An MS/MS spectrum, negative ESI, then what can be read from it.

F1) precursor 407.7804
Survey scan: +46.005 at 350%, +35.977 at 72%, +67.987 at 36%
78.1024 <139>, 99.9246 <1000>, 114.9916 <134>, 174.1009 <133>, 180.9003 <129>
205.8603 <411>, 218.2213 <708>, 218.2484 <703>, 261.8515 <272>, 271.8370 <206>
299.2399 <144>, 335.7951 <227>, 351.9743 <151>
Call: Reads as inorganic or metal-containing ion. Retention time: 1.1 min. Energy setting: 40.

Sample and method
Sample origin: Edwardsiella tarda
Mass spectrometer: Agilent 6470A
This injection: medium: M9 minimal medium; material: Bacterial cells; time: 5 h; strain: ATCC 15947; treatment: control (no arginine); sample source: Wild-type
Project: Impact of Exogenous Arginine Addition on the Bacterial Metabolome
